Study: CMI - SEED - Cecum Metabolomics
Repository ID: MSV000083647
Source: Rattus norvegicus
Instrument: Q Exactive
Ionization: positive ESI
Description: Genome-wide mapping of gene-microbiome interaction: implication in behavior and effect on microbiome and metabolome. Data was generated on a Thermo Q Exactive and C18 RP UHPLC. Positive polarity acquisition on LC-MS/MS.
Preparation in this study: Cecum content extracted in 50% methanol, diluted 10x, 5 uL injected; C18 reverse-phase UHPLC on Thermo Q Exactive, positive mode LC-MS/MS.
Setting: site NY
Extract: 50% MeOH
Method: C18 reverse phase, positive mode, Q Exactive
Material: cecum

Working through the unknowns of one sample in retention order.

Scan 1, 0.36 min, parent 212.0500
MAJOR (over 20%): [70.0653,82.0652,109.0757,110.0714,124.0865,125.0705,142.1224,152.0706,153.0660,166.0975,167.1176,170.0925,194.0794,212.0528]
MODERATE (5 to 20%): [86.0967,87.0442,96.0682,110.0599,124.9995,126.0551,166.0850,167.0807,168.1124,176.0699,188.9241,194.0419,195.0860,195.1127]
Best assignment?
Small ions: 153.0660 C7H9N2O2+, 152.0706 C8H10NO2+, 126.0551 C6H8NO2+, 125.0705 C6H9N2O+, 124.0865 C6H10N3+, 110.0714 C5H8N3+, 110.0599 C6H8NO+, 109.0757 C6H9N2+, 82.0652 C5H8N+, 70.0653 C4H8N+. Often a marker: 110.0714 (histidine immonium), 70.0653 (proline immonium); isomers are possible. No formula scored well. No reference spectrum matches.

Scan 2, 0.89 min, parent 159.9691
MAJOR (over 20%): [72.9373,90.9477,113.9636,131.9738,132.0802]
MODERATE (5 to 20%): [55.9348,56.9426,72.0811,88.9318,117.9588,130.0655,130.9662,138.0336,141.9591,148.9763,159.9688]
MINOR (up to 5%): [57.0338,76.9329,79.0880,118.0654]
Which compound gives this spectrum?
Reads as inorganic or metal-containing ion.

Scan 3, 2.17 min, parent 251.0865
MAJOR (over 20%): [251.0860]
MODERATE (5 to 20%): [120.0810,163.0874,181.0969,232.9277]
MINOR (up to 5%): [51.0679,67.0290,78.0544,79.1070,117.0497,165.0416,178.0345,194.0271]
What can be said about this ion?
Small ions: 120.0810 C8H10N+, 78.0544 C2H8NO2+, 67.0290 C3H3N2+. Often a marker: 120.0810 (phenylalanine immonium); isomers are possible. No formula scored well. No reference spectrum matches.

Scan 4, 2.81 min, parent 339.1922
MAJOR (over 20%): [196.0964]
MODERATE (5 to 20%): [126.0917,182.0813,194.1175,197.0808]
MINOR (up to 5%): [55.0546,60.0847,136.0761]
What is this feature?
Small ions: 126.0917 C7H12NO+. Formula candidates: C17H27N2O5+ (score 0.13, explains 93%). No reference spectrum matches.

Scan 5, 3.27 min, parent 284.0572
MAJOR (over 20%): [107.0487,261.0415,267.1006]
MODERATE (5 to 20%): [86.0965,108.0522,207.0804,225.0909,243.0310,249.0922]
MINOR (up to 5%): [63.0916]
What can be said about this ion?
Small ions: 107.0487 C7H7O+. No formula scored well. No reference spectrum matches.

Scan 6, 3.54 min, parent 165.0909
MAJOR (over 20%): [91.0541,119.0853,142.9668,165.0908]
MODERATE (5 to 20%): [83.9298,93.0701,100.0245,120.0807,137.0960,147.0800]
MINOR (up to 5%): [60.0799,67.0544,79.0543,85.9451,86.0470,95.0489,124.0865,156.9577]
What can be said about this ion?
Precursor loses H2O to 147.0800, CO to 137.0960, CH2O2 to 119.0853. Small ions: 137.0960 C9H13O+, 120.0807 C8H10N+, 119.0853 C9H11+, 93.0701 C7H9+, 91.0541 C7H7+. Often a marker: 91.0541 (benzyl or tropylium); isomers are possible. No formula scored well. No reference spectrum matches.

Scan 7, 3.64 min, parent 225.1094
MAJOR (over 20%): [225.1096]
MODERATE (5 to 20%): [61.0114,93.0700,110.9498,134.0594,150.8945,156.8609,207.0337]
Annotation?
Ion formula probably C10H18NaO4+.

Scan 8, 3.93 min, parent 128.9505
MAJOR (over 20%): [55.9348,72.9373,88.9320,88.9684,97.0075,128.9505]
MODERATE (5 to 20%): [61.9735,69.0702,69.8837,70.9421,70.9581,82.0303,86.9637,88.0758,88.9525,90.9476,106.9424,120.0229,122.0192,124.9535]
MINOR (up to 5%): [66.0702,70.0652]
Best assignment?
Reads as inorganic or metal-containing ion.

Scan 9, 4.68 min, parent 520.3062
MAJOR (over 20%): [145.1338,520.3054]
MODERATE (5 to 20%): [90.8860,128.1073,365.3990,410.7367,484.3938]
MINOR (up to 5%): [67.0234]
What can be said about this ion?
Small ions: 145.1338 C7H17N2O+, 128.1073 C7H14NO+. No formula scored well. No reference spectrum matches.

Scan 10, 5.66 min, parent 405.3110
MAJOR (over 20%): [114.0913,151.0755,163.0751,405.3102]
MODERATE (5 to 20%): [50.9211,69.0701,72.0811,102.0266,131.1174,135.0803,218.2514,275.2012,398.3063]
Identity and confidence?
Ion formula probably C24H41N2O3+. This scan alone may not settle the call.
Peak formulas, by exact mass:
- 69.0701: C5H9+
- 72.0811: C4H10N+
- 114.0913: C6H12NO+
- 131.1174: C6H15N2O+
- 135.0803: C9H11O+
- 151.0755: C9H11O2+
- 163.0751: C10H11O2+
- 275.2012: C18H27O2+
- 405.3102: precursor

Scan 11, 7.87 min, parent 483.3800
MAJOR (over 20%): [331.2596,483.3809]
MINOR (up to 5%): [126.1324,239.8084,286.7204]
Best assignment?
Ion formula probably C30H52NaO3+.
Chance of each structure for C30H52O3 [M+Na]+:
- 0.38 Protopanaxadiol, CC(C)=CCCC(C)(O)C1CCC2(C)C1C(O)CC1C3(C)CCC(O)C(C)(C)C3CCC12C
- 0.62 other
Peak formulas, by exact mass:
- 331.2596: C20H36NaO2+
- 483.3809: precursor

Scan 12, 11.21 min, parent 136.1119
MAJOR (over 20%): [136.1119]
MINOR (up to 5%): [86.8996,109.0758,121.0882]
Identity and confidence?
Ion formula C9H14N+; adduct and structure open.

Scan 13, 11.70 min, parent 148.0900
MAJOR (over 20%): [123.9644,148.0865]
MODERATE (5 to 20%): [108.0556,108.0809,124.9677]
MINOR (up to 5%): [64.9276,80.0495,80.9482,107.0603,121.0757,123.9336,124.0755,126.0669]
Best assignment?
No formula scored well. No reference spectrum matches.

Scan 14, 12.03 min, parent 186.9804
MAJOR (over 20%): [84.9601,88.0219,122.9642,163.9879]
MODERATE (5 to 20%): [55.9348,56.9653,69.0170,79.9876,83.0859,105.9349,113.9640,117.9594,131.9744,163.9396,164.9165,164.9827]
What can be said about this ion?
Reads as inorganic or metal-containing ion.
